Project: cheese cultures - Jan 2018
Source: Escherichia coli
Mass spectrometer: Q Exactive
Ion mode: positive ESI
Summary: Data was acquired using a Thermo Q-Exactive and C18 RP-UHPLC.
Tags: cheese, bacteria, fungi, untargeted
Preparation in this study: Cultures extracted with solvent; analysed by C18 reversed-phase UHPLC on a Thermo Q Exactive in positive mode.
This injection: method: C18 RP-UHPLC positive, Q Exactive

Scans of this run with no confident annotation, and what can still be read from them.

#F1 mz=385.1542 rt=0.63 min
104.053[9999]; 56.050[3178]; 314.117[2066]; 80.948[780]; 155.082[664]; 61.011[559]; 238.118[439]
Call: Candidate ion formulas, none certain: C16H25N4O5S+ 0.16. Fragments with one fitting formula: 155.082 C7H11N2O2+, 56.050 C3H6N+.

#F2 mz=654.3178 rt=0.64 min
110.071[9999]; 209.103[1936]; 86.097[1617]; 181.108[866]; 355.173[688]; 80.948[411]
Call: Fragments with one fitting formula: 110.071 C5H8N3+, 86.097 C5H12N+. Possible markers: 110.071 (histidine immonium), 86.097 (leucine or isoleucine immonium).

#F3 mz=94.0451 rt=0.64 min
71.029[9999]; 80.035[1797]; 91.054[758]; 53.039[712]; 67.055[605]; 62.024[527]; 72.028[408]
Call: No confident match or formula.

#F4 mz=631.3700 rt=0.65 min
156.077[9999] = C6H10N3O2+; 110.071[6782] = C5H8N3+; 129.102[6782] = C6H13N2O+; 330.193[6738]; 235.119[4780]; 70.065[2568] = C4H8N+; 183.149[2234] = C10H19N2O+; 84.081[2182] = C5H10N+; 302.197[1440]; 80.948[1133]; 458.288[850]; 397.256[834]; 284.173[817]; 613.357[790] = C29H45N10O5+ loss of H2O; 348.204[776] = C17H26N5O3+; 242.187[772] = C12H24N3O2+; 231.124[767] = C12H15N4O+; 210.050[619]
Call: Likely formula C29H46N10O6 ([M+H]+, ion C29H47N10O6+). Class: Polypeptides. Confidence 0.86.
Candidates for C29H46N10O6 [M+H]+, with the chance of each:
CC(C)CC(NC(=O)C1CCCN1C(=O)C(N)Cc1cnc[nH]1)C(=O)NC(CCCCN)C(=O)NC(Cc1cnc[nH]1)C(=O)O (in silico), p=0.07
CCC(C)C(NC(=O)C1CCCN1C(=O)C(N)Cc1cnc[nH]1)C(=O)NC(CCCCN)C(=O)NC(Cc1cnc[nH]1)C(=O)O (in silico), p=0.03
other, p=0.90

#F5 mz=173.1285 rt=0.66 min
114.091[9999] = C6H12NO+ from *CCCCNC(C)=O; 131.118[5414] = C6H15N2O+ loss of C2H2O; 149.940[3396]; 72.081[1835] = C4H10N+; 90.903[1213]; 131.930[1078]; 173.128[945] = C8H17N2O2+ (precursor); 72.045[555] = C3H6NO+; 113.107[550] = C6H13N2+ loss of C2H4O2; 70.065[413] = C4H8N+; 114.055[406] = C5H8NO2+ loss of C3H9N
Call: Likely N-(4-acetamidobutyl)acetamide, CC(=O)NCCCCNC(C)=O (C8H16N2O2, [M+H]+). Class: Carboxylic acids and derivatives. Confidence 0.76.
Candidates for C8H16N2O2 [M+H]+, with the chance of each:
N-(4-acetamidobutyl)acetamide, CC(=O)NCCCCNC(C)=O, p=0.76
other, p=0.24

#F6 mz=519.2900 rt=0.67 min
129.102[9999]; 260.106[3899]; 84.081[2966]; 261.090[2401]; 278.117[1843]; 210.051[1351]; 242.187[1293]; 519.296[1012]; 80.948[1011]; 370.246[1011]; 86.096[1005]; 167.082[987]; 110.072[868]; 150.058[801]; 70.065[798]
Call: Fragments with one fitting formula: 167.082 C8H11N2O2+, 129.102 C6H13N2O+, 110.072 C5H8N3+, 86.096 C5H12N+, 84.081 C5H10N+, 70.065 C4H8N+. Possible markers: 84.081 (lysine or pipecolate immonium).

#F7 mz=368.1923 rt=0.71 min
368.192[9999] = C16H26N5O5+ (precursor); 195.113[9838] = C10H15N2O2+; 308.171[4128] = C14H22N5O3+ loss of C2H4O2; 320.171[3398] = C15H22N5O3+ loss of CH4O2; 110.071[3281] = C5H8N3+; 80.948[2939]; 70.065[2668] = C4H8N+; 140.082[1953] = C6H10N3O+; 84.081[1876] = C5H10N+; 350.181[1784]; 165.102[1393] = C9H13N2O+; 222.044[1384]; 230.159[1183]; 349.205[1034]; 82.945[1000]; 167.118[931] = C9H15N2O+; 111.075[889]; 129.102[472] = C6H13N2O+; 331.196[468]; 191.076[463]; 193.098[458] = C10H13N2O2+; 86.097[451] = C5H12N+; 158.093[449] = C6H12N3O2+; 235.118[424]; 292.177[408] = C14H22N5O2+ loss of C2H4O3
Call: Best ion formula, uncertain: C16H26N5O5+. Confidence 0.84.

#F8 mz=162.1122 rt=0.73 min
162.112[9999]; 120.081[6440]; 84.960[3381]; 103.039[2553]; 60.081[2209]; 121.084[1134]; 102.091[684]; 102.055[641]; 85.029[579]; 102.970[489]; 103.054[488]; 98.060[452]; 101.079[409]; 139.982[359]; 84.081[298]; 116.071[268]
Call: Best ion formula, uncertain: C7H16NO3+.

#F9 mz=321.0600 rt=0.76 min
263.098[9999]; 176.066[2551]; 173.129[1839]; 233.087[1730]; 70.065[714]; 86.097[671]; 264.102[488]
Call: Fragments with one fitting formula: 86.097 C5H12N+, 70.065 C4H8N+.

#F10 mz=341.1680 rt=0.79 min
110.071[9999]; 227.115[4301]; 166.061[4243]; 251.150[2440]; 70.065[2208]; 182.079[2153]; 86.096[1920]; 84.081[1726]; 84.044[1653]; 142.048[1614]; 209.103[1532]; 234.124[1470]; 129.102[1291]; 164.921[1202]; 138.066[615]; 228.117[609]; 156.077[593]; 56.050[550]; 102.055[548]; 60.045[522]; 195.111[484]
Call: Fragments with one fitting formula: 156.077 C6H10N3O2+, 138.066 C6H8N3O+, 129.102 C6H13N2O+, 110.071 C5H8N3+, 102.055 C4H8NO2+, 86.096 C5H12N+, 84.081 C5H10N+, 84.044 C4H6NO+, 70.065 C4H8N+, 60.045 C2H6NO+, 56.050 C3H6N+. Possible markers: 110.071 (histidine immonium), 86.096 (leucine or isoleucine immonium), 84.081 (lysine or pipecolate immonium).

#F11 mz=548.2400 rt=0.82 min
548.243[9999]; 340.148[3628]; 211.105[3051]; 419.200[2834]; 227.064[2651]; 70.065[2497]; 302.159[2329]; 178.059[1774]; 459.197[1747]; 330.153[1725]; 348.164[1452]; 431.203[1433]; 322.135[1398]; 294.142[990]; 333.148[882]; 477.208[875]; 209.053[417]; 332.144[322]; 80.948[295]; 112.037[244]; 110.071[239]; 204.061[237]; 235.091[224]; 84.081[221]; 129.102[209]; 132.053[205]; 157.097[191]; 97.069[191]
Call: Fragments with one fitting formula: 157.097 C7H13N2O2+, 110.071 C5H8N3+, 84.081 C5H10N+, 70.065 C4H8N+. Possible markers: 70.065 (proline immonium).

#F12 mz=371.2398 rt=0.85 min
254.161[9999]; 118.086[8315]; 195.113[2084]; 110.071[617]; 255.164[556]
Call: Candidate ion formulas, none certain: C16H31N6O4+ 0.18. Fragments with one fitting formula: 118.086 C5H12NO2+, 110.071 C5H8N3+.

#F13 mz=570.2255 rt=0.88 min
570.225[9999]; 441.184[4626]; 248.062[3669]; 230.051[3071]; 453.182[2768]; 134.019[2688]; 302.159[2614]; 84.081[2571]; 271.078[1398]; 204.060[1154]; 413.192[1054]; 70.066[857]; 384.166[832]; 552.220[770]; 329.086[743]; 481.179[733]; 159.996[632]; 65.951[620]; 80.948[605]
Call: Mass differences fit C5H7NO3 to 441.184. Fragments with one fitting formula: 84.081 C5H10N+, 70.066 C4H8N+. Possible markers: 84.081 (lysine or pipecolate immonium), 70.066 (proline immonium).

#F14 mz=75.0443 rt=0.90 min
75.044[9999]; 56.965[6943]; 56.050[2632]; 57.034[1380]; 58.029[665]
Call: Best ion formula, uncertain: C3H7O2+.

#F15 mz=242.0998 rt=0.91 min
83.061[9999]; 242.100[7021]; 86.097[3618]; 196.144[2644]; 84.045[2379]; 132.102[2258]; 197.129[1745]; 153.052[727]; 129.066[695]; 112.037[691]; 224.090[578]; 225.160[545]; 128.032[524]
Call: The ion is C9H17NNaO5+.

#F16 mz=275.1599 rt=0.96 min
84.044[9999] = C4H6NO+; 110.071[6645]; 86.096[3144] = C5H12N+; 113.060[2976] = C6H9O2+; 130.086[2800] = C6H12NO2+; 227.114[2712]; 163.108[2264] = C6H15N2O3+; 131.081[2130] = C5H11N2O2+; 70.065[1806] = C4H8N+; 114.055[1577] = C5H8NO2+; 146.081[1406] = C6H12NO3+; 68.050[1171] = C4H6N+; 86.060[985] = C4H8NO+; 145.097[837] = C6H13N2O2+; 141.066[775] = C6H9N2O2+; 209.103[710]; 95.049[705] = C6H7O+; 90.055[648] = C3H8NO2+; 143.118[609] = C7H15N2O+; 85.076[609] = C4H9N2+; 169.061[592]; 251.150[517]; 166.061[464]; 199.113[454]; 96.044[450] = C5H6NO+; 84.081[436] = C5H10N+; 128.071[420] = C6H10NO2+; 85.048[404]
Call: Likely formula C12H22N2O5 ([M+H]+, ion C12H23N2O5+). Class: Carboxylic acids and derivatives. A better scan would help confirm this. Confidence 0.91.
Candidates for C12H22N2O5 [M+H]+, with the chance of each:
COC(=O)C(N)CCCN(O)C(=O)C=C(C)CCO (in silico), p=0.17
other, p=0.83

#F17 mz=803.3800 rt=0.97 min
84.081[9999] = C5H10N+; 70.065[2057] = C4H8N+; 129.102[1412] = C6H13N2O+; 332.145[1104] = C13H22N3O7+; 185.092[822] = C8H13N2O3+; 240.134[756] = C11H18N3O3+; 258.145[742] = C11H20N3O4+; 183.149[403] = C10H19N2O+
Call: Likely formula C33H54N8O15 ([M+H]+, ion C33H55N8O15+). Confidence 0.85.
Candidates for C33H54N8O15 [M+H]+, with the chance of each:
CC(C)C(NC(=O)C(CC(=O)O)NC(=O)C(CCC(=O)O)NC(=O)C(N)CCCCN)C(=O)N1CCCC1C(=O)NC(CO)C(=O)NC(CCC(=O)O)C(=O)O (in silico), p=0.20
other, p=0.80

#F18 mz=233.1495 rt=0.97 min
74.060[9999] = C3H8NO+; 132.102[2323] = C6H14NO2+; 86.097[1716] = C5H12N+; 85.029[1246] = C4H5O2+; 187.144[1180] = C9H19N2O2+ loss of CH2O2; 233.151[919] = C10H21N2O4+ (precursor); 56.050[873] = C3H6N+; 86.032[725]; 75.064[690]; 70.065[498] = C4H8N+; 216.054[405]
Call: Likely formula C10H20N2O4 ([M+H]+, ion C10H21N2O4+). Class: Carboxylic acids and derivatives. Confidence 0.96.
Candidates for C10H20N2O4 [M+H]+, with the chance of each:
Threonylleucine, CC(C)CC(NC(=O)C(N)C(C)O)C(=O)O, p=0.30
Thr-Ile, CCC(C)C(NC(=O)C(N)C(C)O)C(=O)O, p=0.10
other, p=0.60

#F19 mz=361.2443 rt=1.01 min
129.102[9999] = C6H13N2O+; 84.081[5122] = C5H10N+; 361.245[1833] = C16H33N4O5+ (precursor); 86.096[1260] = C5H12N+; 197.165[953] = C11H21N2O+; 242.186[834] = C12H24N3O2+; 101.107[469] = C5H13N2+
Call: Tentatively Leu-Lys-Thr, CC(C)CC(N)C(=O)NC(CCCCN)C(=O)NC(C(=O)O)C(C)O or a related isomer (C16H32N4O5, [M+H]+). Class: Polypeptides. Confidence 0.51.
